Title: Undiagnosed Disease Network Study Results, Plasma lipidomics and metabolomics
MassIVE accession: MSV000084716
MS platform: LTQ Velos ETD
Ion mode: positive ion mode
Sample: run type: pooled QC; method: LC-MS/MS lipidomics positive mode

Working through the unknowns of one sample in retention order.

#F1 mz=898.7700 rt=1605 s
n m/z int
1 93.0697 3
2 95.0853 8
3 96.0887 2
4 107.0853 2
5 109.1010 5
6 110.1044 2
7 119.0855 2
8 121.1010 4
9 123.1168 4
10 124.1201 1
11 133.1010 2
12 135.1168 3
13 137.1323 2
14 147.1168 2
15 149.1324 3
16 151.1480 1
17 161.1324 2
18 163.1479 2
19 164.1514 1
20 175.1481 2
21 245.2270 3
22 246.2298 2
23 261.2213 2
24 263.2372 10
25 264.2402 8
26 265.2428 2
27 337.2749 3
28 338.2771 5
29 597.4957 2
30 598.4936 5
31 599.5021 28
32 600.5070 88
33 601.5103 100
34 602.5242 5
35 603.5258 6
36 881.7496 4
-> By mass alone: 109.1010 C8H13+, 95.0853 C7H11+.

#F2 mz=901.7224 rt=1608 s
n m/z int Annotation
1 93.0696 1
2 95.0853 1 C7H11+
3 107.0851 1
4 109.1008 1
5 121.1012 1 C9H13+
6 123.1167 1
7 135.1165 1
8 149.1318 1
9 263.2368 1 C18H31O+
10 301.2141 1
11 303.2292 1 C18H32NaO2+
12 597.4878 4 C39H65O4+
13 599.5030 15 C39H67O4+
14 600.5063 1
15 601.5190 5 C39H69O4+
16 619.4694 6
17 621.4855 20
18 622.4881 1
19 623.5013 5
20 901.7239 100 C57H98NaO6+ precursor
-> Tentative composition C57H98NaO6+.

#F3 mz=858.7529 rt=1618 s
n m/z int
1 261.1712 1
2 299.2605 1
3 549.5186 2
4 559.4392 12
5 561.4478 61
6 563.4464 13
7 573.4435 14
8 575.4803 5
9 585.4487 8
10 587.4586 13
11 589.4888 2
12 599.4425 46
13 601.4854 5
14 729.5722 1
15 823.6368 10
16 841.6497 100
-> Ion formula C54H100NO6+; adduct and structure open. This scan alone may not settle the call. Some main peaks are unassigned, so the spectrum may be mixed.

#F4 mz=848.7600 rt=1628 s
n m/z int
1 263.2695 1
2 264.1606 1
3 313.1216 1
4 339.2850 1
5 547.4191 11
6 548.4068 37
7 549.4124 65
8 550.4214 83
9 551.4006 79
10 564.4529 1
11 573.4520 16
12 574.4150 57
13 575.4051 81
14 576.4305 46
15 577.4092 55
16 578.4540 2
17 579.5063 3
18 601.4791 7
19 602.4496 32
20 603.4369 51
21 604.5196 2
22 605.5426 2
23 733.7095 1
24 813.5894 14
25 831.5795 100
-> Tentative composition C53H100NO6+. The selected precursor is its M+2 isotope peak.

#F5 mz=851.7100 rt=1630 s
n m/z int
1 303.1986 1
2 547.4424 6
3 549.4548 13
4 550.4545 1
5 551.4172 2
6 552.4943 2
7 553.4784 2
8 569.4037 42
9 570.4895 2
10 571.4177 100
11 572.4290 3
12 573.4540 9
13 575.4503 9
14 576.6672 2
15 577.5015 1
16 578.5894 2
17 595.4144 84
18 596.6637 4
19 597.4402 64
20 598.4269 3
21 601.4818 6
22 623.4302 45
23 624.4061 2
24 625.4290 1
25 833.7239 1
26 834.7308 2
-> Tentative composition C55H95O6+. This scan alone may not settle the call. Some main peaks are unassigned, so the spectrum may be mixed.

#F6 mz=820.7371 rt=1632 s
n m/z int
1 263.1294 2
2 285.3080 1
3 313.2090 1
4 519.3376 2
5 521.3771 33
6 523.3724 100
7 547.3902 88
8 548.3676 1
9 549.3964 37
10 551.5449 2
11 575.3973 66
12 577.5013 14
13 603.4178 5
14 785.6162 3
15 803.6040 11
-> Tentative composition C51H98NO6+. This scan alone may not settle the call. Some main peaks are unassigned, so the spectrum may be mixed.

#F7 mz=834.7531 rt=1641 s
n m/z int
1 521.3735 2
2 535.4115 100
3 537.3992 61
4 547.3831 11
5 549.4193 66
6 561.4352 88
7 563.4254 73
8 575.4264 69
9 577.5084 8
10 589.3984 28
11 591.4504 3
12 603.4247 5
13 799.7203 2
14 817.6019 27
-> Ion formula C52H100NO6+; adduct and structure open. This scan alone may not settle the call. Some main peaks are unassigned, so the spectrum may be mixed.

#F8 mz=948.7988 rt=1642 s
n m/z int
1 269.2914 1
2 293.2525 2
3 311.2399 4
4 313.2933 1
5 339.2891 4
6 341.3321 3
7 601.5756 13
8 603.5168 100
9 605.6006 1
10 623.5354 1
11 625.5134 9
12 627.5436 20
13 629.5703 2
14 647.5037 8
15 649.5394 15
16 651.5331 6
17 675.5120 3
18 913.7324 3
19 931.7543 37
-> Ion formula C61H106NO6+; adduct and structure open.
